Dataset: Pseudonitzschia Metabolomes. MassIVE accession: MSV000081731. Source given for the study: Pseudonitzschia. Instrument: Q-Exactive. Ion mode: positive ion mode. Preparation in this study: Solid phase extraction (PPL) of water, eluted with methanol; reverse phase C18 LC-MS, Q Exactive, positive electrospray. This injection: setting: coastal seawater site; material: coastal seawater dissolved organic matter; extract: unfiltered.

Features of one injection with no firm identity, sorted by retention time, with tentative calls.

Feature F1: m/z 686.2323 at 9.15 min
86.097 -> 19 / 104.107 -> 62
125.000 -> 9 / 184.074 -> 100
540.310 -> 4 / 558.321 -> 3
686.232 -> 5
By mass alone: 104.107 C5H14NO+, 86.097 C5H12N+.

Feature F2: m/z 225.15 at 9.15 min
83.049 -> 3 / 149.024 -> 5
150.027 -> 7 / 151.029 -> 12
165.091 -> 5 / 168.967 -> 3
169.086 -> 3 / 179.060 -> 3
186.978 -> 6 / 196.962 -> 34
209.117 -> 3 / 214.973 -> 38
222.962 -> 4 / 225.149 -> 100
By mass alone: 83.049 C5H7O+.

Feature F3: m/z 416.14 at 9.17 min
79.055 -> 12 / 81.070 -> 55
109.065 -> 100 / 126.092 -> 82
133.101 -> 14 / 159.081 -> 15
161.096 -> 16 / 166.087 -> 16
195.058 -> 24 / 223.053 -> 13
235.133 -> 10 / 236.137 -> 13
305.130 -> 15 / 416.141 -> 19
By mass alone: 133.101 C10H13+, 126.092 C7H12NO+, 109.065 C7H9O+, 81.070 C6H9+, 79.055 C6H7+.

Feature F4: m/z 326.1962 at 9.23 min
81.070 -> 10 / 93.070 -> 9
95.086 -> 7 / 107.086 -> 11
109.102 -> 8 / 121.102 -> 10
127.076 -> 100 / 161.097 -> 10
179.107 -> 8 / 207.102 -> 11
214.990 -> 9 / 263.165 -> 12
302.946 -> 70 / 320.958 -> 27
By mass alone: 127.076 C7H11O2+, 121.102 C9H13+, 109.102 C8H13+, 107.086 C8H11+, 95.086 C7H11+, 93.070 C7H9+, 81.070 C6H9+.

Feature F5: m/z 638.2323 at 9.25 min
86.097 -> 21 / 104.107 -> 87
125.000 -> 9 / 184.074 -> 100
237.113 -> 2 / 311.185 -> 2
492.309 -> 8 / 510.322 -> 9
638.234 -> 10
By mass alone: 104.107 C5H14NO+, 86.097 C5H12N+.

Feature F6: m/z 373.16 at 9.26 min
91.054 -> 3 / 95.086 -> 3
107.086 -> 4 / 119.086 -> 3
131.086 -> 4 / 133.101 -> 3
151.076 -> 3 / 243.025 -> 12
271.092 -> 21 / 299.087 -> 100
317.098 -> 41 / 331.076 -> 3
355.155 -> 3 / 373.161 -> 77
Not annotated.

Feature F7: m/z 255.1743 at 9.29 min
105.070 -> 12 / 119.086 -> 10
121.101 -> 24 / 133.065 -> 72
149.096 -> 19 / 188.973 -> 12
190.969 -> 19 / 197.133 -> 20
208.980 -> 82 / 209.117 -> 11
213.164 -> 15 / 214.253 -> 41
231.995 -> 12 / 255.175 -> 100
By mass alone: 149.096 C10H13O+, 121.101 C9H13+, 119.086 C9H11+, 105.070 C8H9+.

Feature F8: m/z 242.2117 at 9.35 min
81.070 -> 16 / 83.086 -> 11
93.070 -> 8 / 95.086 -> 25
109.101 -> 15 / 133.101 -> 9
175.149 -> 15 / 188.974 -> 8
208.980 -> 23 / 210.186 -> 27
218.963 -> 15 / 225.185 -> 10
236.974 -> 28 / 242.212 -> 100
By mass alone: 109.101 C8H13+, 95.086 C7H11+, 83.086 C6H11+, 81.070 C6H9+.

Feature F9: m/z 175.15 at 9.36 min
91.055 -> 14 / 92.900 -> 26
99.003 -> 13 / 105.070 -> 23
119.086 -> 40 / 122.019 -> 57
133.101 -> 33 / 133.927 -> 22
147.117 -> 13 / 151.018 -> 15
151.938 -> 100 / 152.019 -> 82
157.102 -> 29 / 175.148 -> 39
By mass alone: 147.117 C11H15+, 133.101 C10H13+, 119.086 C9H11+, 105.070 C8H9+, 91.055 C7H7+.

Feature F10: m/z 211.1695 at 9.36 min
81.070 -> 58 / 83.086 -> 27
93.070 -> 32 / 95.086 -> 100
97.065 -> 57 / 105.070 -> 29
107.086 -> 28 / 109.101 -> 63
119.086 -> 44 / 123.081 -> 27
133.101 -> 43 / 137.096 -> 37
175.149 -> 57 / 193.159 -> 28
By mass alone: 123.081 C8H11O+, 109.101 C8H13+, 107.086 C8H11+, 97.065 C6H9O+, 95.086 C7H11+, 93.070 C7H9+, 83.086 C6H11+, 81.070 C6H9+.

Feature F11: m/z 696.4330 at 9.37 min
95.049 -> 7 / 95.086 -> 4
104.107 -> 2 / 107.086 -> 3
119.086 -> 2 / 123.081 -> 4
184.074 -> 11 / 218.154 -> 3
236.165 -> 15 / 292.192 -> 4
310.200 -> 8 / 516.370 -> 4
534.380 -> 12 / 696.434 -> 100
By mass alone: 123.081 C8H11O+, 119.086 C9H11+, 107.086 C8H11+, 104.107 C5H14NO+, 95.086 C7H11+, 95.049 C6H7O+.

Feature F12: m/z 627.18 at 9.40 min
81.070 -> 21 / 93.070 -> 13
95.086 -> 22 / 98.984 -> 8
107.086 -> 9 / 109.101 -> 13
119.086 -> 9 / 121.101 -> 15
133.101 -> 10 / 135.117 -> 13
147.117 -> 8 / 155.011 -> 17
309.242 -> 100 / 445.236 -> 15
By mass alone: 147.117 C11H15+, 135.117 C10H15+, 133.101 C10H13+, 121.101 C9H13+, 119.086 C9H11+, 109.101 C8H13+, 107.086 C8H11+, 95.086 C7H11+, 93.070 C7H9+, 81.070 C6H9+.

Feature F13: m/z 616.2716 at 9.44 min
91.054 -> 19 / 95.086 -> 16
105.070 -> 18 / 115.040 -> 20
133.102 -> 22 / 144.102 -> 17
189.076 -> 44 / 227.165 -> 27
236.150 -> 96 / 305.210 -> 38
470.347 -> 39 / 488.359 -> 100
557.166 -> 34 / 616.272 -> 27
By mass alone: 144.102 C7H14NO2+, 133.102 C10H13+, 115.040 C5H7O3+, 105.070 C8H9+, 95.086 C7H11+, 91.054 C7H7+.

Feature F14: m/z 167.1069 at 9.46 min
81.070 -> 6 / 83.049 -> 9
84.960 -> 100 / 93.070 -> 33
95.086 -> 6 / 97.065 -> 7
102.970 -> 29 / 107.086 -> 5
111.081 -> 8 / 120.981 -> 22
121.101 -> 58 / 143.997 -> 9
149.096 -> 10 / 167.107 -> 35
By mass alone: 149.096 C10H13O+, 121.101 C9H13+, 111.081 C7H11O+, 97.065 C6H9O+, 95.086 C7H11+, 93.070 C7H9+, 83.049 C5H7O+, 81.070 C6H9+.

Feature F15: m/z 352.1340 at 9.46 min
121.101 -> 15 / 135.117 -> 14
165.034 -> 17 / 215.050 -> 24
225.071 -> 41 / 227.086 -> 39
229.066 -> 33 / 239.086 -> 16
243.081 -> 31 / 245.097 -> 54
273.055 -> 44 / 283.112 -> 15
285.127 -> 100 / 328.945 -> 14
By mass alone: 135.117 C10H15+, 121.101 C9H13+.

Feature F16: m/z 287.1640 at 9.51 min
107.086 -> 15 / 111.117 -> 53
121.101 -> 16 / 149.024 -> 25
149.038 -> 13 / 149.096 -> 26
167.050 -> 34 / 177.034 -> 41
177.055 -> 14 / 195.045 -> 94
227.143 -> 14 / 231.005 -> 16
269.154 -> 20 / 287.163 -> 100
By mass alone: 149.096 C10H13O+, 121.101 C9H13+, 111.117 C8H15+, 107.086 C8H11+.

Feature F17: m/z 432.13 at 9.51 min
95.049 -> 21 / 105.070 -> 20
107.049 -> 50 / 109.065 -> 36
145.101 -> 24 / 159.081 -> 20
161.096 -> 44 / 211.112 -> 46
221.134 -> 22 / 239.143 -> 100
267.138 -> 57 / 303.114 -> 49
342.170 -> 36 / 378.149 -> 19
By mass alone: 145.101 C11H13+, 109.065 C7H9O+, 107.049 C7H7O+, 105.070 C8H9+, 95.049 C6H7O+.

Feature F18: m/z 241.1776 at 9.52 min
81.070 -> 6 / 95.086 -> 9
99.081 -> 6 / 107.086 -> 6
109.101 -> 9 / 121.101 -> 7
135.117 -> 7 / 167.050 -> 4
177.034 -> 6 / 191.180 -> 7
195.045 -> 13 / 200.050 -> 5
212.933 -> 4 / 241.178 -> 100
No confident match or formula.

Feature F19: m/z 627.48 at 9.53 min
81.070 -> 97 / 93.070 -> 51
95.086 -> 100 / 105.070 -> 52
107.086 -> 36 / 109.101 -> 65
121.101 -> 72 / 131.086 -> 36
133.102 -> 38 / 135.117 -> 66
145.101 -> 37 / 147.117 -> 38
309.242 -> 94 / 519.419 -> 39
By mass alone: 147.117 C11H15+, 145.101 C11H13+, 135.117 C10H15+, 133.102 C10H13+, 131.086 C10H11+, 121.101 C9H13+, 109.101 C8H13+, 107.086 C8H11+, 105.070 C8H9+, 95.086 C7H11+, 93.070 C7H9+, 81.070 C6H9+.

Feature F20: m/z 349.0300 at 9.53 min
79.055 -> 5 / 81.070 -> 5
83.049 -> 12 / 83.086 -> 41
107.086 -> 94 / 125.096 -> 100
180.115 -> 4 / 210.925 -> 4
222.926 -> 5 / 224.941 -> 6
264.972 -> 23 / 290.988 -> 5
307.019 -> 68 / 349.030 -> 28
By mass alone: 125.096 C8H13O+, 107.086 C8H11+, 83.086 C6H11+, 83.049 C5H7O+.

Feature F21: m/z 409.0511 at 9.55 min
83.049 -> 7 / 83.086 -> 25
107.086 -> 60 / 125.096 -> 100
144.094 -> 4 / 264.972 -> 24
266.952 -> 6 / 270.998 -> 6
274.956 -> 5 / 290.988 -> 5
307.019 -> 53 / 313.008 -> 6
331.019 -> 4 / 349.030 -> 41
By mass alone: 125.096 C8H13O+, 107.086 C8H11+, 83.086 C6H11+, 83.049 C5H7O+.

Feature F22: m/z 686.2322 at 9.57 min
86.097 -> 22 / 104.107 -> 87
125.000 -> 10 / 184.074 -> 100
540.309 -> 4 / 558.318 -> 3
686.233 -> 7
By mass alone: 104.107 C5H14NO+, 86.097 C5H12N+.

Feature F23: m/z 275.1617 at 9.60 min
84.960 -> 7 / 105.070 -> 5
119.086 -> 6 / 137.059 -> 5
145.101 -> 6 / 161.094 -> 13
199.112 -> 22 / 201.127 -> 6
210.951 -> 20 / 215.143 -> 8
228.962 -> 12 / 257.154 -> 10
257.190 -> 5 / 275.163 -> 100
By mass alone: 119.086 C9H11+, 105.070 C8H9+.

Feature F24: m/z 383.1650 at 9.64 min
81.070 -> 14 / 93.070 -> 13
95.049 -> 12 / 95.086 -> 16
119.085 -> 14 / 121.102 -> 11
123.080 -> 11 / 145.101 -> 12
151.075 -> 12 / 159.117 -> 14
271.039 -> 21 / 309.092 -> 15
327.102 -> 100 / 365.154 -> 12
By mass alone: 159.117 C12H15+, 145.101 C11H13+, 121.102 C9H13+, 119.085 C9H11+, 95.086 C7H11+, 93.070 C7H9+, 81.070 C6H9+.

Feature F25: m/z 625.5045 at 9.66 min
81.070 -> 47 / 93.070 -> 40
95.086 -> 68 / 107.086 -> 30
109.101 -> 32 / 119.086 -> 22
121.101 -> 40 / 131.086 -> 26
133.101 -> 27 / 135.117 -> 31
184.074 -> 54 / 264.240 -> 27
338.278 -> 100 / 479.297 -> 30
By mass alone: 135.117 C10H15+, 133.101 C10H13+, 131.086 C10H11+, 121.101 C9H13+, 119.086 C9H11+, 109.101 C8H13+, 107.086 C8H11+, 95.086 C7H11+, 93.070 C7H9+, 81.070 C6H9+.

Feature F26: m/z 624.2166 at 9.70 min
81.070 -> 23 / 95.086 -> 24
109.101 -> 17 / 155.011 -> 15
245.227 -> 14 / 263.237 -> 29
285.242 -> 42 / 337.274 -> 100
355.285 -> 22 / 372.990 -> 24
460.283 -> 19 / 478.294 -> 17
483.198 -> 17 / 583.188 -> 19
By mass alone: 109.101 C8H13+, 95.086 C7H11+, 81.070 C6H9+.

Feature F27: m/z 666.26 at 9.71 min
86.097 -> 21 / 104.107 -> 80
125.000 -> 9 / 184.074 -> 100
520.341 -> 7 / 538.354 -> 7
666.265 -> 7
By mass alone: 104.107 C5H14NO+, 86.097 C5H12N+.

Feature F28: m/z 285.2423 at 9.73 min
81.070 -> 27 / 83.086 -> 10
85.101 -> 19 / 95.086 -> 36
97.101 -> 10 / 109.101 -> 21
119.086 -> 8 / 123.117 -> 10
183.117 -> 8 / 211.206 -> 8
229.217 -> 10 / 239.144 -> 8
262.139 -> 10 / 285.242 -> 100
By mass alone: 123.117 C9H15+, 109.101 C8H13+, 97.101 C7H13+, 95.086 C7H11+, 85.101 C6H13+, 83.086 C6H11+, 81.070 C6H9+.

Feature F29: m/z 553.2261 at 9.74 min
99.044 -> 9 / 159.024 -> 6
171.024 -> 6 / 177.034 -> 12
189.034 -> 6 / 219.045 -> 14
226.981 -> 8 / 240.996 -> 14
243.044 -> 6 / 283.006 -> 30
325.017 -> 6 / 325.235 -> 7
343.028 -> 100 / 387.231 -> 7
By mass alone: 99.044 C5H7O2+.
